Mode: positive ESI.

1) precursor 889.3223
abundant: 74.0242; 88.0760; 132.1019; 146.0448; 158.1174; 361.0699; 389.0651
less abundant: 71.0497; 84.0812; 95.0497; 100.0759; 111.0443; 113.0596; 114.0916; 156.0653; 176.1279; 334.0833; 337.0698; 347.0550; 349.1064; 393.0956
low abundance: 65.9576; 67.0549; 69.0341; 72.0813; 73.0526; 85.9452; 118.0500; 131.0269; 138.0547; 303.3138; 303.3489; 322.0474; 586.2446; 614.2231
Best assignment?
By mass alone: 158.1174 C8H16NO2+, 156.0653 C7H10NO3+, 146.0448 C5H8NO4+, 132.1019 C6H14NO2+, 114.0916 C6H12NO+, 113.0596 C6H9O2+, 111.0443 C6H7O2+, 100.0759 C5H10NO+, 95.0497 C6H7O+, 88.0760 C4H10NO+, 84.0812 C5H10N+, 74.0242 C2H4NO2+. Retention time: 3.4 min.

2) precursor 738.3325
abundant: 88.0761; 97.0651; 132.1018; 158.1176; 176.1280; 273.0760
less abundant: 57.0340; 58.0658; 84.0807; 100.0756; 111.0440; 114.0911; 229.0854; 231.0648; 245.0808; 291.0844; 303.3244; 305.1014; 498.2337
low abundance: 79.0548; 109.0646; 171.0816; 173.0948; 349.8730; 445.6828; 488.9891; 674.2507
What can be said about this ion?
By mass alone: 158.1176 C8H16NO2+, 132.1018 C6H14NO2+, 114.0911 C6H12NO+, 111.0440 C6H7O2+, 100.0756 C5H10NO+, 97.0651 C6H9O+, 88.0761 C4H10NO+, 84.0807 C5H10N+, 57.0340 C3H5O+. Retention time: 3.3 min.

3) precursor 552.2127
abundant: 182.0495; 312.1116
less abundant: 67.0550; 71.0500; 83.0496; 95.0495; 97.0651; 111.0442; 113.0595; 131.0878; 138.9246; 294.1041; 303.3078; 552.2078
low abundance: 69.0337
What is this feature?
By mass alone: 113.0595 C6H9O2+, 111.0442 C6H7O2+, 97.0651 C6H9O+, 95.0495 C6H7O+, 83.0496 C5H7O+. Retention time: 2.7 min.

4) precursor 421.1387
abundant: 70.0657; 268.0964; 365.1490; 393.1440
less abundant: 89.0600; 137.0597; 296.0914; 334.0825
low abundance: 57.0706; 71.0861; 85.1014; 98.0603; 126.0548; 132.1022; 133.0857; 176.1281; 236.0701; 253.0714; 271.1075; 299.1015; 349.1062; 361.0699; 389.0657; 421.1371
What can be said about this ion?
Mass differences fit CO to 393.1440. By mass alone: 89.0600 C4H9O2+, 70.0657 C4H8N+. Possible markers: 70.0657 (proline immonium). Tentative formulas, best first: C15H25N4O8S+ 0.12. Retention time: 3.4 min.

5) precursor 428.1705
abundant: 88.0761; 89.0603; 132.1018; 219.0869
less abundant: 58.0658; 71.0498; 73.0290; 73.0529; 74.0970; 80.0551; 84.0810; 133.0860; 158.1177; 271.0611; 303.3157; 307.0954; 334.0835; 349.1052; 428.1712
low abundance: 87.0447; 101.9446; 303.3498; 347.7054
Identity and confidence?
Tentative formulas, best first: C23H26NO7+ 0.66. Top candidate: [M+H]+ of C23H25NO7. Assuming C23H26NO7+: fragment formulas: 271.0611 C15H11O5+, 219.0869 C9H15O6+, 158.1177 C8H16NO2+, 133.0860 C6H13O3+, 132.1018 C6H14NO2+, 89.0603 C4H9O2+, 88.0761 C4H10NO+, 87.0447 C4H7O2+, 84.0810 C5H10N+, 74.0970 C4H12N+, 73.0290 C3H5O2+, 71.0498 C4H7O+, 58.0658 C3H8N+. Retention time: 2.6 min.

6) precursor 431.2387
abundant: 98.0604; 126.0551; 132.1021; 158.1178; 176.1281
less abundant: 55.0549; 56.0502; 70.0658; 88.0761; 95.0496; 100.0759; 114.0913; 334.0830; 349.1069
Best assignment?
Tentative formulas, best first: C20H35N2O8+ 0.59. Assuming C20H35N2O8+: fragments: 176.1281 C8H18NO3+, 158.1178 C8H16NO2+, 132.1021 C6H14NO2+, 126.0551 C6H8NO2+, 114.0913 C6H12NO+, 100.0759 C5H10NO+, 98.0604 C5H8NO+, 95.0496 C6H7O+, 88.0761 C4H10NO+, 70.0658 C4H8N+, 56.0502 C3H6N+, 55.0549 C4H7+. Retention time: 3.0 min.

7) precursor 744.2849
abundant: 88.0761 [C4H10NO+]; 113.0598 [C6H9O2+]; 132.1018 [C6H14NO2+]; 158.1174 [C8H16NO2+]; 361.0699; 389.0648
less abundant: 58.0658 [C3H8N+]; 67.0548 [C5H7+]; 69.0340 [C4H5O+]; 71.0497 [C4H7O+]; 84.0812 [C5H10N+]; 85.0652 [C5H9O+]; 95.0495 [C6H7O+]; 100.0760 [C5H10NO+]; 114.0914 [C6H12NO+]; 131.0702 [C6H11O3+]; 176.1279 [C8H18NO3+]; 322.0467; 337.0700; 347.0545 [C20H11O6+]; 614.2203
low abundance: 57.0705; 72.0812 [C4H10N+]; 73.0526; 116.1069; 333.0762; 343.0601; 381.0586
Which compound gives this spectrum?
Likely formula C37H45NO15 ([M+H]+, ion C37H46NO15+). Class: Anthracyclines. Confidence 1.00. Retention time: 3.3 min.
Structure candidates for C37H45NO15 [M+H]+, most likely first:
  COC(=O)C1c2cc3c(c(O)c2C(OC2CC(N(C)C)C(OC4CC(O)C(O)C(C)O4)C(C)O2)CC1(O)CC(C)=O)C(=O)c1c(O)ccc(O)c1C3=O (in silico) (7%)
  COC(=O)C1c2c(O)c3c(c(O)c2C(OC2CC(N(C)C)C(OC4CC(O)C(O)C(C)O4)C(C)O2)CC1(O)CC(C)=O)C(=O)c1c(O)cccc1C3=O (in silico) (3%)
  something else (90%)

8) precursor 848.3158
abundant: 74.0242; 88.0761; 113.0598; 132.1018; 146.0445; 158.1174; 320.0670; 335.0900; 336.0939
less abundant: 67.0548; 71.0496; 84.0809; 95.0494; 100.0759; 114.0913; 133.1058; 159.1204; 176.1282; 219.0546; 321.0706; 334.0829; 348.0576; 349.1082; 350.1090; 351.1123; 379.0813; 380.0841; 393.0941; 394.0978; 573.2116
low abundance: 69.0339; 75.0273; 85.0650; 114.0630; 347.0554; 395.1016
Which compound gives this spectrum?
By mass alone: 158.1174 C8H16NO2+, 132.1018 C6H14NO2+, 114.0913 C6H12NO+, 113.0598 C6H9O2+, 100.0759 C5H10NO+, 95.0494 C6H7O+, 88.0761 C4H10NO+, 84.0809 C5H10N+, 74.0242 C2H4NO2+, 71.0496 C4H7O+, 67.0548 C5H7+. Retention time: 3.5 min.

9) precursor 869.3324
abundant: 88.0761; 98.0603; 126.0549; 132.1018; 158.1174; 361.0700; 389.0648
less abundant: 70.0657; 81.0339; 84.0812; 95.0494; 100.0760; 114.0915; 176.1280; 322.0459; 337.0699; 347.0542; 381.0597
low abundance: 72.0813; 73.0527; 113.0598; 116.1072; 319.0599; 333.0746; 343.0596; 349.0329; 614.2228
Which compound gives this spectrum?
By mass alone: 158.1174 C8H16NO2+, 132.1018 C6H14NO2+, 126.0549 C6H8NO2+, 114.0915 C6H12NO+, 100.0760 C5H10NO+, 98.0603 C5H8NO+, 95.0494 C6H7O+, 88.0761 C4H10NO+, 84.0812 C5H10N+, 81.0339 C5H5O+, 70.0657 C4H8N+. Retention time: 3.5 min.

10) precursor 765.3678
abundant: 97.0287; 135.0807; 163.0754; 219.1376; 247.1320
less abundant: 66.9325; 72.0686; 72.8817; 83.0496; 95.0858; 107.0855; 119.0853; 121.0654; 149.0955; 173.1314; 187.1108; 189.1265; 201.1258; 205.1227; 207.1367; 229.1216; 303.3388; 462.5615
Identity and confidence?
By mass alone: 135.0807 C9H11O+, 121.0654 C8H9O+, 119.0853 C9H11+, 107.0855 C8H11+, 97.0287 C5H5O2+, 95.0858 C7H11+, 83.0496 C5H7O+. Retention time: 3.4 min.

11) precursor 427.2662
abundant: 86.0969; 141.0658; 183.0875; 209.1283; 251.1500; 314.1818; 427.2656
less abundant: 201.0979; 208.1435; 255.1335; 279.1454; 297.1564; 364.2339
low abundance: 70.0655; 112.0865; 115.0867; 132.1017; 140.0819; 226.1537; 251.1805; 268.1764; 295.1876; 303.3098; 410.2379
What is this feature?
By mass alone: 141.0658 C6H9N2O2+, 86.0969 C5H12N+. Possible markers: 86.0969 (leucine or isoleucine immonium). Tentative formulas, best first: C19H35N6O5+ 0.48. Retention time: 2.5 min.

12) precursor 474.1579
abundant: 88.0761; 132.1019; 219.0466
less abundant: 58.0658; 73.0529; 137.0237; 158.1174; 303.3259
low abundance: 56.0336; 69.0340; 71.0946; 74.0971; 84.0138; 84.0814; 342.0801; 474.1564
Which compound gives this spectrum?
By mass alone: 158.1174 C8H16NO2+, 132.1019 C6H14NO2+, 88.0761 C4H10NO+. Retention time: 2.9 min.

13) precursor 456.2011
abundant: 88.0762 [C4H10NO+]; 132.1019 [C6H14NO2+]; 299.0908
less abundant: 58.0657 [C3H8N+]; 73.0530; 84.0815 [C5H10N+]; 100.0762 [C5H10NO+]; 114.0919 [C6H12NO+]; 158.1178 [C8H16NO2+]; 284.0707
low abundance: 74.0972 [C4H12N+]; 91.0955; 255.2741; 303.3144
Identity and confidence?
Likely formula C25H29NO7 ([M+H]+, ion C25H30NO7+). Confidence 0.73. Retention time: 2.9 min.

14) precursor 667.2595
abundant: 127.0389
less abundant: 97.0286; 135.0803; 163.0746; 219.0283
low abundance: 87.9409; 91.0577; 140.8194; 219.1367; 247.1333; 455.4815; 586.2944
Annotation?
By mass alone: 135.0803 C9H11O+, 127.0389 C6H7O3+, 97.0286 C5H5O2+. Retention time: 2.8 min.

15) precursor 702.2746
abundant: 88.0761 [C4H10NO+]; 113.0598 [C6H9O2+]; 132.1018 [C6H14NO2+]; 158.1174 [C8H16NO2+]; 320.0673; 335.0908; 379.0806
less abundant: 58.0657 [C3H8N+]; 67.0548 [C5H7+]; 69.0340 [C4H5O+]; 71.0497 [C4H7O+]; 84.0812 [C5H10N+]; 85.0652 [C5H9O+]; 95.0494 [C6H7O+]; 100.0760 [C5H10NO+]; 114.0915 [C6H12NO+]; 131.0702 [C6H11O3+]; 176.1279 [C8H18NO3+]; 347.0544; 572.2114 [C26H36O14+•]
low abundance: 57.0705 [C4H9+]; 72.0813; 73.0528; 289.0859; 303.0680; 307.0962 [C19H15O4+]; 317.0799
Identity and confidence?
Likely formula C35H43NO14 ([M+H]+, ion C35H44NO14+). Class: Anthracyclines. Confidence 1.00. Retention time: 3.3 min.

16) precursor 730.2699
abundant: 74.0607 [C3H8NO+]; 100.0760 [C5H10NO+]; 113.0598 [C6H9O2+]; 118.0864 [C5H12NO2+]; 144.1019 [C7H14NO2+]; 218.2494; 361.0698; 389.0649
less abundant: 67.0546 [C5H7+]; 67.9917; 69.0341 [C4H5O+]; 86.0604 [C4H8NO+]; 95.0499 [C6H7O+]; 162.1121 [C7H16NO3+]; 290.9424; 303.3405; 333.0738; 347.0539; 408.8557
low abundance: 72.1045; 512.5418; 521.1490
Best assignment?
Likely formula C36H43NO15 ([M+H]+, ion C36H44NO15+). Class: Anthracyclines. Confidence 0.94. Retention time: 3.2 min.

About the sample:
Source: Streptomyces sp.
Instrument: Q Exactive HF
Method: high mass range acquisition
Project: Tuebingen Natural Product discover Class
